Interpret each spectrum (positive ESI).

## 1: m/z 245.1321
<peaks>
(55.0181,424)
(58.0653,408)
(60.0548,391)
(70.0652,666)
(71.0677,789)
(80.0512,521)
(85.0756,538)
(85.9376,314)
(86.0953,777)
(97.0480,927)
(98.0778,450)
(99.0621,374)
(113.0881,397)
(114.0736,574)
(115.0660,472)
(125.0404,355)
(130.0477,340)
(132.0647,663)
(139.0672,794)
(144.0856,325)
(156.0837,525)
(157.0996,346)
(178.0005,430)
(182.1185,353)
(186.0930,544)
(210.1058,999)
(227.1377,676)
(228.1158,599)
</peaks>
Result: Best ion formula, uncertain: C11H21N2O2S+. The call may need more than this one scan. Some main peaks are unassigned, so the spectrum may be mixed.

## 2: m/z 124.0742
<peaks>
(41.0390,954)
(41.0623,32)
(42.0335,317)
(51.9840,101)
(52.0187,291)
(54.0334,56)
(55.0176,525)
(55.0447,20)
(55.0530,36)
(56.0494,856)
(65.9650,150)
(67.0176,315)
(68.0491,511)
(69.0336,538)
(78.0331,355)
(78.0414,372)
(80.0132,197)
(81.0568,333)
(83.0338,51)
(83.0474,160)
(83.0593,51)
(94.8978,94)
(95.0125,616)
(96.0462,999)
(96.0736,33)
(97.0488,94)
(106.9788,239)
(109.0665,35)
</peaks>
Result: Neutral losses: C2H6O to 78.0331. Fragments with one fitting formula: 80.0132 C4H2NO+, 69.0336 C4H5O+, 68.0491 C4H6N+, 67.0176 C4H3O+, 56.0494 C3H6N+, 55.0176 C3H3O+, 54.0334 C3H4N+, 42.0335 C2H4N+, 41.0390 C3H5+. No formula scored well. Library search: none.

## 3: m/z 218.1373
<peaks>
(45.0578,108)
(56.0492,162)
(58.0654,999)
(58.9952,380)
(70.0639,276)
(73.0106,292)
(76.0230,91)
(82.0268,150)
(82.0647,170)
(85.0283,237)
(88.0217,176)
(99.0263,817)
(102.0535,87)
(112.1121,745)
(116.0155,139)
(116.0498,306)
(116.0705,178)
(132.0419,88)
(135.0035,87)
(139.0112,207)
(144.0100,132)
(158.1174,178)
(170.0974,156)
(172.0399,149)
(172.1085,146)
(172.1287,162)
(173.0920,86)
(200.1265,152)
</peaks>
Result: Neutral losses: H2O to 200.1265. Fragments with one fitting formula: 173.0920 C7H13N2O3+, 158.1174 C8H16NO2+, 116.0705 C5H10NO2+, 112.1121 C7H14N+, 85.0283 C4H5O2+, 82.0647 C5H8N+, 58.0654 C3H8N+, 56.0492 C3H6N+. No formula scored well. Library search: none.

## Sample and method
Sample origin: Homo sapiens
Acquired on: 6545 Q-TOF LC/MS
Study: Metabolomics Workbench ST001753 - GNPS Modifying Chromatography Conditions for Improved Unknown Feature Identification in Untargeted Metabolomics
Tags: GNPS
